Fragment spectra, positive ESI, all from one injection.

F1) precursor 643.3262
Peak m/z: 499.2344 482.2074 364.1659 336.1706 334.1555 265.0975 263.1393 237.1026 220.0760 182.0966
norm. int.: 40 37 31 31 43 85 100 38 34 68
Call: Formula: undetermined. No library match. Elutes at 3.1 min.

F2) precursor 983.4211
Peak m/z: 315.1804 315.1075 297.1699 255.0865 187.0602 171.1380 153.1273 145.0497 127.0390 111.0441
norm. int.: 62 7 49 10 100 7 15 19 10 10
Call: C54H59N6O12+; most likely C27H29N3O6 as [2M+H]+. No structure assigned. Another ion of the same compound would help confirm this. (p = 0.77). Elutes at 3.1 min.
Peak formulas, by exact mass: m/z 111.0441 C6H7O2+; m/z 127.0390 C6H7O3+; m/z 145.0497 C6H9O4+; m/z 153.1273 C10H17O+; m/z 171.1380 C10H19O2+; m/z 187.0602 C8H11O5+; m/z 255.0865 C12H15O6+; m/z 297.1699 C16H25O5+; m/z 315.1075 C14H19O8+; m/z 315.1804 C16H27O6+

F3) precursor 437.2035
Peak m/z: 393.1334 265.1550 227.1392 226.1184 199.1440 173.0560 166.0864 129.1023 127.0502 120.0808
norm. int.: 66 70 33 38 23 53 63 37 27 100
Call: Tentative composition C20H29N4O7+. (p = 0.81). Elutes at 2.4 min.
Candidates for C20H28N4O7 [M+H]+, with the chance of each: CC(C)C(NC(=O)C(CC(=O)O)NC(=O)CN)C(=O)NC(Cc1ccccc1)C(=O)O (in silico), p=7%; CC(C)C(NC(=O)CNC(=O)C(N)CC(=O)O)C(=O)NC(Cc1ccccc1)C(=O)O (in silico), p=3%; not listed, p=90%
Peak formulas, by exact mass: m/z 127.0502 C5H7N2O2+; m/z 166.0864 C9H12NO2+; m/z 173.0560 C6H9N2O4+; m/z 199.1440 C10H19N2O2+; m/z 226.1184 C10H16N3O3+; m/z 227.1392 C11H19N2O3+; m/z 265.1550 C14H21N2O3+

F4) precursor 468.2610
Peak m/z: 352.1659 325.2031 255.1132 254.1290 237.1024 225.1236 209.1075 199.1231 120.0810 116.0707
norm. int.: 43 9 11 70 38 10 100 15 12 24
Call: Tentative composition C25H34N5O4+. (p = 0.59). Elutes at 3.1 min.
Peak formulas, by exact mass: m/z 116.0707 C5H10NO2+; m/z 199.1231 C13H15N2+; m/z 209.1075 C14H13N2+; m/z 225.1236 C11H17N2O3+; m/z 237.1024 C15H13N2O+; m/z 254.1290 C15H16N3O+; m/z 255.1132 C15H15N2O2+; m/z 325.2031 C19H25N4O+; m/z 352.1659 C20H22N3O3+

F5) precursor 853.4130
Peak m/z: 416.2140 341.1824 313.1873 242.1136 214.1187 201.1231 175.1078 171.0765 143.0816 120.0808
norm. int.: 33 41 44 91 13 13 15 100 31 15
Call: Low-mass fragments fit 171.0765 C7H11N2O3+, 143.0816 C6H11N2O2+. Formula: undetermined. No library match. Elutes at 2.8 min.

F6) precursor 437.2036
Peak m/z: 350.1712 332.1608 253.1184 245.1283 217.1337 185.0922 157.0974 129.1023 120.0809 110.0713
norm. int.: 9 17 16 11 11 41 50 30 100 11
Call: Tentative formulas, best first: C20H29N4O7+, score 0.50. If right, neutral C20H28N4O7, [M+H]+. Under C20H29N4O7+: main product ions: 350.1712 C17H24N3O5+, 332.1608 C17H22N3O4+, 253.1184 C12H17N2O4+, 245.1283 C14H17N2O2+, 217.1337 C13H17N2O+, 185.0922 C8H13N2O3+, 157.0974 C7H13N2O2+, 110.0713 C5H8N3+. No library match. Elutes at 1.7 min.

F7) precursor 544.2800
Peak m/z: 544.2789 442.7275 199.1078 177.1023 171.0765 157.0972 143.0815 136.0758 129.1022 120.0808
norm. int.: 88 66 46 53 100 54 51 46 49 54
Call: C24H42N5O7S+; most likely C24H41N5O7S as [M+H]+. No structure assigned. Likely class: Polypeptides. A better scan would help confirm this. (p = 0.87). Elutes at 2.2 min.
Candidates for C24H41N5O7S [M+H]+, with the chance of each: CSCCC(NC(=O)C(NC(=O)C(NC(=O)C1CCCN1C(=O)C1CCCN1)C(C)O)C(C)C)C(=O)O (in silico), p=13%; not listed, p=87%
Peak formulas, by exact mass: m/z 136.0758 C8H10NO+; m/z 143.0815 C6H11N2O2+; m/z 157.0972 C7H13N2O2+; m/z 171.0765 C7H11N2O3+; m/z 177.1023 C10H13N2O+; m/z 199.1078 C9H15N2O3+; m/z 544.2789 precursor

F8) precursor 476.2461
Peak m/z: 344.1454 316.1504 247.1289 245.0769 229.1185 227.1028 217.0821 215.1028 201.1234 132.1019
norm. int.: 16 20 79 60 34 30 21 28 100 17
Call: Low-mass fragments fit 132.1019 C6H14NO2+. Formula: undetermined. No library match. Elutes at 1.8 min.

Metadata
Organism or sample type: Pseudomonas sp. OV184
MS platform: Q Exactive
Sample: material: culture supernatant; extract: methanol-water (1:1); method: C18 reverse phase, positive mode, Q Exactive; medium: R2A; strain: Pseudomonas sp. OV184
Data set: Populus trees 153 microbial isolates
